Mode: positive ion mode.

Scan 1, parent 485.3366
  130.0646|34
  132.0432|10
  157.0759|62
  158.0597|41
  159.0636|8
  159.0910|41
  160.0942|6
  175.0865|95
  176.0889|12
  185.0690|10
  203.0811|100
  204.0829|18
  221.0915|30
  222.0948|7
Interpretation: Tentative composition C29H45N2O4+. Elutes at 512 s.
Annotated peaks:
  m/z 130.0646 C9H8N+
  m/z 132.0432 C8H6NO+
  m/z 157.0759 C10H9N2+
  m/z 158.0597 C10H8NO+
  m/z 159.0910 C10H11N2+
  m/z 175.0865 C10H11N2O+
  m/z 203.0811 C11H11N2O2+
  m/z 221.0915 C11H13N2O3+

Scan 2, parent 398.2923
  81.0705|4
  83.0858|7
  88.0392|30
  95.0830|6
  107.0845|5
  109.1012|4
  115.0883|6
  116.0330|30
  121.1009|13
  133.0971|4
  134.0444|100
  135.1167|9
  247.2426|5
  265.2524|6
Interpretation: Tentatively the lipid FA 18:1 amide of aspartic acid (C22H39NO5, [M+H]+). Elutes at 474 s.
Annotated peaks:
  m/z 81.0705 C6H9+
  m/z 83.0858 C6H11+
  m/z 88.0392 C3H6NO2+
  m/z 107.0845 C8H11+
  m/z 109.1012 C8H13+
  m/z 116.0330 C4H6NO3+
  m/z 121.1009 C9H13+
  m/z 134.0444 C4H8NO4+
  m/z 135.1167 C10H15+
  m/z 247.2426 C18H31+
  m/z 265.2524 C18H33O+

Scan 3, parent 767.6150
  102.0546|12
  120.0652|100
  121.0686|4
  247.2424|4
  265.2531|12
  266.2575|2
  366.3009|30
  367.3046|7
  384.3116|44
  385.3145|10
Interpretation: Likely formula C22H41NO4 ([2M+H]+, ion C44H83N2O8+). This ion alone may not settle the call. Elutes at 480 s.
Annotated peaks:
  m/z 102.0546 C4H8NO2+
  m/z 120.0652 C4H10NO3+
  m/z 247.2424 C18H31+
  m/z 265.2531 C18H33O+
  m/z 366.3009 C22H40NO3+
  m/z 384.3116 C22H42NO4+

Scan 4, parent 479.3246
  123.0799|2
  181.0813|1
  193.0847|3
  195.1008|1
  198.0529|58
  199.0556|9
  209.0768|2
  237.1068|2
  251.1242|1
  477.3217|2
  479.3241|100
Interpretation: Tentative composition C28H44N2NaO3+. This ion alone may not settle the call. Elutes at 542 s.
Annotated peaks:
  m/z 193.0847 C11H13O3+
  m/z 198.0529 C10H9NNaO2+
  m/z 479.3241 precursor

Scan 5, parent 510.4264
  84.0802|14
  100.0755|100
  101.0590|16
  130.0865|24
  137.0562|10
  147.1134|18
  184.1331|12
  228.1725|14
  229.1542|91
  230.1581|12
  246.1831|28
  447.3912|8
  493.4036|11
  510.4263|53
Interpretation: Candidate ion formulas, none certain: C29H56N3O4+ 0.86. If right, neutral C29H55N3O4, [M+H]+. Under C29H56N3O4+: fragments: 447.3912 C28H51N2O2+, 229.1542 C11H21N2O3+, 184.1331 C10H18NO2+, 147.1134 C6H15N2O2+, 137.0562 C3H9N2O4+, 130.0865 C6H12NO2+, 101.0590 C5H9O2+, 100.0755 C5H10NO+, 84.0802 C5H10N+. Elutes at 418 s.

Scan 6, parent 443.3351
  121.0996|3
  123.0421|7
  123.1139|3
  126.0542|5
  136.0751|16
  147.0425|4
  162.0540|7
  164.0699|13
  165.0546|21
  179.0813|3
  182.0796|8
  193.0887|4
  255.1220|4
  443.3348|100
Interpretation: Tentatively the lipid FA 22:6 amide of norleucine (C28H43NO3, [M+H]+). What was isolated is the M+1 isotope of that ion. Elutes at 505 s.

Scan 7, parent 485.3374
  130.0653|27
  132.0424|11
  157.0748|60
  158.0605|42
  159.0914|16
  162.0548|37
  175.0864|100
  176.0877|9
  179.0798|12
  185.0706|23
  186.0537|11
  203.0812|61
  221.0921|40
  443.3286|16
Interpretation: Tentative composition C29H45N2O4+. Elutes at 499 s.
Annotated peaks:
  m/z 130.0653 C9H8N+
  m/z 157.0748 C10H9N2+
  m/z 158.0605 C10H8NO+
  m/z 159.0914 C10H11N2+
  m/z 162.0548 C9H8NO2+
  m/z 175.0864 C10H11N2O+
  m/z 185.0706 C11H9N2O+
  m/z 186.0537 C11H8NO2+
  m/z 203.0812 C11H11N2O2+
  m/z 221.0921 C11H13N2O3+

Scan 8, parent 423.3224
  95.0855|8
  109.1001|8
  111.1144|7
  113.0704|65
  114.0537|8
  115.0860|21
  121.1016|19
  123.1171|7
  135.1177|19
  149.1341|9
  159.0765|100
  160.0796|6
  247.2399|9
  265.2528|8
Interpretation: Likely formula C24H42N2O4 ([M+H]+, ion C24H43N2O4+). Elutes at 458 s.
Annotated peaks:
  m/z 95.0855 C7H11+
  m/z 109.1001 C8H13+
  m/z 113.0704 C5H9N2O+
  m/z 114.0537 C5H8NO2+
  m/z 115.0860 C5H11N2O+
  m/z 121.1016 C9H13+
  m/z 123.1171 C9H15+
  m/z 159.0765 C6H11N2O3+
  m/z 265.2528 C18H33O+

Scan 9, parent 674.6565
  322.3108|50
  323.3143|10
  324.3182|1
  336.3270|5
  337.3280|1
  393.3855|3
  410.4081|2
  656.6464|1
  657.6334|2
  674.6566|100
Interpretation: Candidate ion formulas, none certain: C43H84N3O2+ 0.65. If right, neutral C43H83N3O2, [M+H]+. Under C43H84N3O2+: main product ions: 410.4081 C25H52N3O+, 336.3270 C22H42NO+, 322.3108 C21H40NO+. Elutes at 561 s.

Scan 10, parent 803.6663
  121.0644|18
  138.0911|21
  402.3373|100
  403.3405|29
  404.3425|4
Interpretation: Likely formula C26H43NO2 ([2M+H]+, ion C52H87N2O4+). This ion alone may not settle the call. Elutes at 530 s.
Annotated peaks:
  m/z 121.0644 C8H9O+
  m/z 138.0911 C8H12NO+
  m/z 402.3373 C26H44NO2+

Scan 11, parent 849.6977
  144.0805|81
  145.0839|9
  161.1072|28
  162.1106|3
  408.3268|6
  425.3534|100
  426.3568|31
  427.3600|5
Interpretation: Possibly a dimer of the ion at 425.3534. Low-mass fragments fit 161.1072 C10H13N2+, 144.0805 C10H10N+. Elutes at 555 s.

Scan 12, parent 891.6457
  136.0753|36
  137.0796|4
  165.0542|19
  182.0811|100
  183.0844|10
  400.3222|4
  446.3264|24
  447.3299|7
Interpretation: Tentatively the lipid FA 18:1 amide of tyrosine (C27H43NO4, [2M+H]+). This ion alone may not settle the call. Elutes at 498 s.
Annotated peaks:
  m/z 136.0753 C8H10NO+
  m/z 165.0542 C9H9O3+
  m/z 182.0811 C9H12NO3+
  m/z 446.3264 C27H44NO4+

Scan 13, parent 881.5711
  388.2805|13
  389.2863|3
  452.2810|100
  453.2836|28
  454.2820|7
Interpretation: Likely formula C23H43NO4S ([2M+Na]+, ion C46H86N2NaO8S2+). Likely class: Carboxylic acids and derivatives. This ion alone may not settle the call. Elutes at 469 s.
Annotated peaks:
  m/z 388.2805 C22H39NNaO3+
  m/z 454.2820 C21H44NO7S+

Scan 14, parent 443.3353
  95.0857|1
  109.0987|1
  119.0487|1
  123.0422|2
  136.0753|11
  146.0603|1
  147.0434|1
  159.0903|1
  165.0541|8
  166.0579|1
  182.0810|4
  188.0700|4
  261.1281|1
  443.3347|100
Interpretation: Low-mass fragments fit 136.0753 C8H10NO+, 95.0857 C7H11+. Often a marker: 136.0753 (tyrosine immonium); isomers are possible. Elutes at 491 s.

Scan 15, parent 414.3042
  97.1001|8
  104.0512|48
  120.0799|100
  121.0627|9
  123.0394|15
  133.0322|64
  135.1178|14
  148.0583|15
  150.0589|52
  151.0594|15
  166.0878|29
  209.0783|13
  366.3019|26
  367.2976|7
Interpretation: Likely formula C23H43NO3S ([M+H]+, ion C23H44NO3S+). Likely class: Carboxylic acids and derivatives. A better scan would help confirm this. Elutes at 519 s.
Annotated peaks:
  m/z 97.1001 C7H13+
  m/z 120.0799 C8H10N+
  m/z 133.0322 C5H9O2S+
  m/z 150.0589 C5H12NO2S+

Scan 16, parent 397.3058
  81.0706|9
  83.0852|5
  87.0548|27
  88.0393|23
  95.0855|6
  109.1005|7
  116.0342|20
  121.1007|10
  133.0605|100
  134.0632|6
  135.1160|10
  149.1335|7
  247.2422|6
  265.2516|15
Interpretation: Likely formula C22H40N2O4 ([M+H]+, ion C22H41N2O4+). Elutes at 463 s.
Annotated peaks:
  m/z 81.0706 C6H9+
  m/z 83.0852 C6H11+
  m/z 87.0548 C3H7N2O+
  m/z 88.0393 C3H6NO2+
  m/z 95.0855 C7H11+
  m/z 109.1005 C8H13+
  m/z 116.0342 C4H6NO3+
  m/z 121.1007 C9H13+
  m/z 133.0605 C4H9N2O3+
  m/z 135.1160 C10H15+
  m/z 247.2422 C18H31+
  m/z 265.2516 C18H33O+

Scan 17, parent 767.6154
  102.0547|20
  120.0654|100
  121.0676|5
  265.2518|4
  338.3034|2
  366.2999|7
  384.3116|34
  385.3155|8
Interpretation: Low-mass fragments fit 120.0654 C4H10NO3+, 102.0547 C4H8NO2+. Elutes at 490 s.

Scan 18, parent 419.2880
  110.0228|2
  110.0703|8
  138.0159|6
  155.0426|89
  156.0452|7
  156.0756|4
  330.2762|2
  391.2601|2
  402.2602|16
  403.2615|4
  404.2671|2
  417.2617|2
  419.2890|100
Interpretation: Probably FA 18:1 amide of asparagine, C22H40N2O4, as [M+Na]+. Elutes at 466 s.
Annotated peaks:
  m/z 138.0159 C4H5NNaO3+
  m/z 155.0426 C4H8N2NaO3+
  m/z 402.2602 C22H37NNaO4+ (NH3 lost)
  m/z 419.2890 precursor

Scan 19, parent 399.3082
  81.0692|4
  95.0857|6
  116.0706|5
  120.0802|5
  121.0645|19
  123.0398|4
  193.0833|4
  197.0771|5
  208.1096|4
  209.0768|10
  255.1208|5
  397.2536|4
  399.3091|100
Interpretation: Low-mass fragments fit 121.0645 C8H9O+, 120.0802 C8H10N+, 116.0706 C5H10NO2+, 95.0857 C7H11+, 81.0692 C6H9+. Often a marker: 120.0802 (phenylalanine immonium); isomers are possible. Elutes at 566 s.

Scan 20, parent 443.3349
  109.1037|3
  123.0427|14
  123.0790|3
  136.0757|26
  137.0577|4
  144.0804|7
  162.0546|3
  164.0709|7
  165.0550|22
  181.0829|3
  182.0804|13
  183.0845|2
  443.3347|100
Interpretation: Tentative composition C28H44NO3+. What was isolated is the M+1 isotope of that ion. Elutes at 503 s.

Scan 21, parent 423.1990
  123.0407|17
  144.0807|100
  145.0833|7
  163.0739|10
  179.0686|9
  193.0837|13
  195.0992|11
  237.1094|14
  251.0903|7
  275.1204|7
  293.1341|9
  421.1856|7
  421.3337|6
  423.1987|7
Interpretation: Tentative composition C20H32NaO8+. A better scan would help confirm this. Some main peaks are unassigned, so the spectrum may be mixed. Elutes at 571 s.

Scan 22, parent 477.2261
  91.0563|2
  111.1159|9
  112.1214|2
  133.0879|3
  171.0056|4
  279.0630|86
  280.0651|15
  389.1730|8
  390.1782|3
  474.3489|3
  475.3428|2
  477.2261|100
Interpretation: Tentatively CC(C)C(=O)OCC(C)(C)C(OC(=O)c1ccccc1C(=O)OCc1ccccc1)C(C)C or a related isomer (C27H34O6, [M+Na]+). Likely class: Benzene and substituted derivatives. Elutes at 509 s.
Possible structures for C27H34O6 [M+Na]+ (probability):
  55% CC(C)C(=O)OCC(C)(C)C(OC(=O)c1ccccc1C(=O)OCc1ccccc1)C(C)C
  8% CCCC(=O)OCC(C)(C)C(OC(=O)c1ccccc1C(=O)OCc1ccccc1)C(C)C
  3% CC(C)C(=O)OC(C(C)C)C(C)(C)COC(=O)c1ccccc1C(=O)OCc1ccccc1 (in silico)
  34% other
Annotated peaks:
  m/z 111.1159 C8H15+
  m/z 279.0630 C15H12NaO4+
  m/z 477.2261 precursor

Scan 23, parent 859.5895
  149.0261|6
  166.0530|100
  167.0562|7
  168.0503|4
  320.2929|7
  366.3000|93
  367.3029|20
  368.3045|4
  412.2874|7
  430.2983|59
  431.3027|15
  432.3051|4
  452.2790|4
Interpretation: Likely formula C23H43NO4S ([2M+H]+, ion C46H87N2O8S2+). This ion alone may not settle the call. Elutes at 469 s.
Annotated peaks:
  m/z 149.0261 C5H9O3S+
  m/z 166.0530 C5H12NO3S+
  m/z 320.2929 C21H38NO+
  m/z 366.3000 C22H40NO3+
  m/z 430.2983 C23H44NO4S+

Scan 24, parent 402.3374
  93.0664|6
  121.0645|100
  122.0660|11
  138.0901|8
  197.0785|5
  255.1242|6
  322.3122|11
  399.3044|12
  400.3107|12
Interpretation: Low-mass fragments fit 121.0645 C8H9O+. Candidate ion formulas, none certain: C26H44NO2+ 0.10. Elutes at 548 s.

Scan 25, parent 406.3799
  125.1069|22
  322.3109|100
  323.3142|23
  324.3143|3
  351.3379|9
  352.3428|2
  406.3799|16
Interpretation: Tentative composition C25H48N3O+. Elutes at 544 s.
Annotated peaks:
  m/z 125.1069 C7H13N2+
  m/z 322.3109 C21H40NO+ (C4H8N2 lost)
  m/z 351.3379 C22H43N2O+ (C3H5N lost)
  m/z 406.3799 precursor

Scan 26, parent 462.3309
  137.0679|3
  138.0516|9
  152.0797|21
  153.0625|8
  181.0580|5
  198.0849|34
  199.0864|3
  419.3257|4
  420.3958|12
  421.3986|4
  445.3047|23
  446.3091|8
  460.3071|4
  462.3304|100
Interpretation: Probably FA 18:1 amide of citrulline, C24H45N3O4, as [M+Na]+. Elutes at 460 s.
Annotated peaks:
  m/z 137.0679 C5H10N2NaO+
  m/z 138.0516 C5H9NNaO2+
  m/z 152.0797 C5H11N3NaO+
  m/z 153.0625 C5H10N2NaO2+
  m/z 181.0580 C6H10N2NaO3+
  m/z 198.0849 C6H13N3NaO3+
  m/z 445.3047 C24H42N2NaO4+ (NH3 lost)
  m/z 462.3304 precursor

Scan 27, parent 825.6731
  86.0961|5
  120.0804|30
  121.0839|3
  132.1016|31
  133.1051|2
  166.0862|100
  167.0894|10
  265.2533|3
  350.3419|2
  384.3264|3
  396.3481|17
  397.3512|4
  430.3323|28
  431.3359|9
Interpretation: Low-mass fragments fit 132.1016 C6H14NO2+, 120.0804 C8H10N+, 86.0961 C5H12N+. Often a marker: 120.0804 (phenylalanine immonium); isomers are possible. Elutes at 537 s.

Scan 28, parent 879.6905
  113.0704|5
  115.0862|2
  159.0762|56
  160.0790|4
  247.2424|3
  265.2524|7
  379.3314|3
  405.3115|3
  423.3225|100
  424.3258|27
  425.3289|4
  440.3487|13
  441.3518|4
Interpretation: Tentatively the lipid FA 18:1 amide of citrulline (C24H45N3O4, [2M+H]+). This ion alone may not settle the call. Elutes at 459 s.
Annotated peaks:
  m/z 113.0704 C5H9N2O+
  m/z 159.0762 C6H11N2O3+
  m/z 265.2524 C18H33O+

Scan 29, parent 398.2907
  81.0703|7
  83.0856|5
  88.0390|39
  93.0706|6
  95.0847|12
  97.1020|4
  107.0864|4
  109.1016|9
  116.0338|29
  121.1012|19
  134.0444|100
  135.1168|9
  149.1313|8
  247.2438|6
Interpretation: Tentatively the lipid FA 18:1 amide of aspartic acid (C22H39NO5, [M+H]+). Elutes at 477 s.
Annotated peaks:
  m/z 81.0703 C6H9+
  m/z 83.0856 C6H11+
  m/z 88.0390 C3H6NO2+
  m/z 93.0706 C7H9+
  m/z 95.0847 C7H11+
  m/z 109.1016 C8H13+
  m/z 116.0338 C4H6NO3+
  m/z 121.1012 C9H13+
  m/z 134.0444 C4H8NO4+
  m/z 135.1168 C10H15+
  m/z 149.1313 C11H17+

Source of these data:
MS platform: maXis
Material: synthetic N-acyl amide mixture from C18:1 fatty acid
Run type: standard
Method: LC-MS/MS positive mode, maXis Q-ToF
Title: Synthetic mixtures of acyl amides
Repository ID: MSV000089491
